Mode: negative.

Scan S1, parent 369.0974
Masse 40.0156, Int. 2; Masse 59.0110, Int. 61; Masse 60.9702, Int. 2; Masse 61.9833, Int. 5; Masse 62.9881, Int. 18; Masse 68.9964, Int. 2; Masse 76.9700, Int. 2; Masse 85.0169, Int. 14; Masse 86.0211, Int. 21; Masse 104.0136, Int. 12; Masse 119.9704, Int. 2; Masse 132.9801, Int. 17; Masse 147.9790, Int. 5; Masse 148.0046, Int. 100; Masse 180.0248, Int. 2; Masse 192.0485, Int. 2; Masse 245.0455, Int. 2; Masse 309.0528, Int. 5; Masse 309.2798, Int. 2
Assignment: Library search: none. Candidate ion formulas, none certain: C14H18N4O6P- 0.11.

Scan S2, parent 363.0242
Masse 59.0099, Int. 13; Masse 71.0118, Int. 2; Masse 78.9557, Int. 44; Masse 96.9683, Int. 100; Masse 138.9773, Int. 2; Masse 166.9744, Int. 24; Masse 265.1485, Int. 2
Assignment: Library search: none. Candidate ion formulas, none certain: C13H16ClN2O4S2- 0.12.

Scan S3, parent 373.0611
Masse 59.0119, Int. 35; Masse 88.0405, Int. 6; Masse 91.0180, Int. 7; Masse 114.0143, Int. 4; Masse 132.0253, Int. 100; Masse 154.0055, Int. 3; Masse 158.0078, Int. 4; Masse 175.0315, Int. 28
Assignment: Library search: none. Formula: undetermined. By mass alone: 88.0405 C3H6NO2-, 59.0119 C2H3O2-.

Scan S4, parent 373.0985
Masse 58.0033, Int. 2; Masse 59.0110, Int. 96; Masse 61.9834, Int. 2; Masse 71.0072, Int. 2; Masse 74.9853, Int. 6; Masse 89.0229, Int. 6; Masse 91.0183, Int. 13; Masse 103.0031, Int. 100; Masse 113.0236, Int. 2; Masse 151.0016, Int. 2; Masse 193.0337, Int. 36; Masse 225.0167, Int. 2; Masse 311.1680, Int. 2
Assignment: Tentative composition C12H21O13-. Estimated probability 0.81.
Ranked candidates for C12H22O13 [M-H]-: 0.10 OCC1OC(OC2OC(CO)C(O)C(O)(OO)C2O)C(O)C(O)C1O; 0.90 none of these
Peak formulas, by exact mass: 89.0229: C3H5O3-; 103.0031: C3H3O4-; 193.0337: C6H9O7- loss of C6H12O6

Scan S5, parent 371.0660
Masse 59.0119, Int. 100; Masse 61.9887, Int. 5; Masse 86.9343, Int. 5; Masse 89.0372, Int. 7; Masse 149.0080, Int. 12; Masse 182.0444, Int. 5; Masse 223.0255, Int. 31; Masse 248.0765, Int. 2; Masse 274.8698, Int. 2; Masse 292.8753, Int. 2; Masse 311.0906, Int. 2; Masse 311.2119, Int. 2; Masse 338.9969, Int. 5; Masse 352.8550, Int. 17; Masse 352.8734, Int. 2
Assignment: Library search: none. Candidate ion formulas, none certain: C13H15N4O7S- 0.15. By mass alone: 59.0119 C2H3O2-.

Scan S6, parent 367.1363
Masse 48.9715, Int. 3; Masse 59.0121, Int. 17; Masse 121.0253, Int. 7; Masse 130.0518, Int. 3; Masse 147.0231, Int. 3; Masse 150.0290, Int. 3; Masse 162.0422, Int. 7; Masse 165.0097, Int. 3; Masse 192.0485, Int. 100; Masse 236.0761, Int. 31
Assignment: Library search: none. Formula: undetermined. By mass alone: 59.0121 C2H3O2-.

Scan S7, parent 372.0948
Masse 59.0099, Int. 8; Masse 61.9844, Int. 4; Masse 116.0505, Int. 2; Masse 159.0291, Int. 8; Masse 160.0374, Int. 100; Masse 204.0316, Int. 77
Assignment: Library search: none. Candidate ion formulas, none certain: C16H22NO5S2- 0.55. Top candidate: [M-H]- of C16H23NO5S2. Under C16H22NO5S2-: fragments: 204.0316 C7H10NO4S-, 160.0374 C9H6NO2-.

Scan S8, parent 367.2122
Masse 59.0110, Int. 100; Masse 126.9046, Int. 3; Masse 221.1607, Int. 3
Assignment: Tentative composition C20H31O6-. Some main peaks are unassigned, so the spectrum may be mixed.

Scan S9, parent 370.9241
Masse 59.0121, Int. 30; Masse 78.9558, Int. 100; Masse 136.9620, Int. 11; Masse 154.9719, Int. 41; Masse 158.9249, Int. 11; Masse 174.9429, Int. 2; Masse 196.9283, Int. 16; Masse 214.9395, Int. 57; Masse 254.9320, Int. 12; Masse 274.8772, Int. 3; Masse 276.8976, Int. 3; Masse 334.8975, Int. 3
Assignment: Likely inorganic or metal-containing ion. Estimated probability 0.80.

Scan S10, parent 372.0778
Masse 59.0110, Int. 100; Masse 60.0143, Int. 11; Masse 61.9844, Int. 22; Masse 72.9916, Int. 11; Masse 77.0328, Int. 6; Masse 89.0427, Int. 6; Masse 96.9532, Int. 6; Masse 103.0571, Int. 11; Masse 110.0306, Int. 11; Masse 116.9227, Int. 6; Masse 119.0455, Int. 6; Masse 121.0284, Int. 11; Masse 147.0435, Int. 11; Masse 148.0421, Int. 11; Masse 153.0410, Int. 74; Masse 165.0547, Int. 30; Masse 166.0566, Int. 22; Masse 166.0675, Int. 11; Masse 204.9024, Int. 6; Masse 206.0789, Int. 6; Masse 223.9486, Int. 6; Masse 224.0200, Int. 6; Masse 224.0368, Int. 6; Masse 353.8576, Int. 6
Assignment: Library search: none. Formula: undetermined. By mass alone: 72.9916 C2HO3-.

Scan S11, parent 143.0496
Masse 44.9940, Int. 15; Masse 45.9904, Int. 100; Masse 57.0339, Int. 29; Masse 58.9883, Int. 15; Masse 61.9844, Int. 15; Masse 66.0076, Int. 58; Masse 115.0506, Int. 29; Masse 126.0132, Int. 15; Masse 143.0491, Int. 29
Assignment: Tentative composition C10H7O-. Some main peaks are unassigned, so the spectrum may be mixed.

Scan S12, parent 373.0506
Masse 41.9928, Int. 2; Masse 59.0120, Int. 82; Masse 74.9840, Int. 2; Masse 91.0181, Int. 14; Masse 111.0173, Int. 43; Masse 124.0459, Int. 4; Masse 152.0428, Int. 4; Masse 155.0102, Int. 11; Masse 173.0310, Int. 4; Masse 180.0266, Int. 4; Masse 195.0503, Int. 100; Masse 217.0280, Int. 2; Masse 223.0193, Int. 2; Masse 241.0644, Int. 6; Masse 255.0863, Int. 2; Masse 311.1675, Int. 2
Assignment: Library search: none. Candidate ion formulas, none certain: C17H13N2O6S- 0.56. Top candidate: [M-H]- of C17H14N2O6S. Under C17H13N2O6S-: fragments: 241.0644 C15H13OS-, 180.0266 C8H6NO4-, 111.0173 C4H3N2O2-, 59.0120 C2H3O2-.

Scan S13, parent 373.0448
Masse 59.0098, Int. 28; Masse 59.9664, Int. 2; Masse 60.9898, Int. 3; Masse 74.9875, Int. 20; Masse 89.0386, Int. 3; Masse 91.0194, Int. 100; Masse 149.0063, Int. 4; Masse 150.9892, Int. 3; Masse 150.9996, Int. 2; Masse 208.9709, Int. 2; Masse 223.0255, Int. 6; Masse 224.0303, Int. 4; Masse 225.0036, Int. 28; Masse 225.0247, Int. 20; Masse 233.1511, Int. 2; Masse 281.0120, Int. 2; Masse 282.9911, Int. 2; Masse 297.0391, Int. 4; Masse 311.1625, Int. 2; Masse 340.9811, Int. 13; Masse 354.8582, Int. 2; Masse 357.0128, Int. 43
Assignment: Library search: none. Candidate ion formulas, none certain: C12H13N4O8S- 0.13.

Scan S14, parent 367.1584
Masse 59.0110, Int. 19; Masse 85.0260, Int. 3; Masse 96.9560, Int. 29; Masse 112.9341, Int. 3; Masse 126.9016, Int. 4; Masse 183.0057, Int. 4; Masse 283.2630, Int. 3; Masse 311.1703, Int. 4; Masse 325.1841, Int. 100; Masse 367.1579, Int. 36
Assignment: Tentative composition C19H27O5S-. Some main peaks are unassigned, so the spectrum may be mixed.

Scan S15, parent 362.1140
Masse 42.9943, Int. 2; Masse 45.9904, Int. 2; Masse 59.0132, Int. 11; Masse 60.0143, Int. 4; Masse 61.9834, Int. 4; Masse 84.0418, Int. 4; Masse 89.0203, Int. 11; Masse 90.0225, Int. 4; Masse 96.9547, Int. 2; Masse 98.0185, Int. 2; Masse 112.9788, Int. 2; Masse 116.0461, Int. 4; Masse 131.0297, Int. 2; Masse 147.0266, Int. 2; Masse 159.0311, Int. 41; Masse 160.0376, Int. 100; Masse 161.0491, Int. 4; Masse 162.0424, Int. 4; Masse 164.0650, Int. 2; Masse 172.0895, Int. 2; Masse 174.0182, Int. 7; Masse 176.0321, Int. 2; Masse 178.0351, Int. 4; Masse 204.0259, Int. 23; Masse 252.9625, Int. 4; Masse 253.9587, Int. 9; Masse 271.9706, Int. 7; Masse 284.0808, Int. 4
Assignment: Tentative composition C20H16N3O4-. Estimated probability 0.57.
Ranked candidates for C20H17N3O4 [M-H]-: 0.20 O=C1NC(=O)C2(Cc3cc([N+](=O)[O-])ccc3N3CCCC32)c2ccccc21; 0.80 none of these
Peak formulas, by exact mass: 59.0132: C2H3O2-; 116.0461: C3H6N3O2-; 160.0376: C9H6NO2-; 204.0259: C10H6NO4- loss of C10H10N2
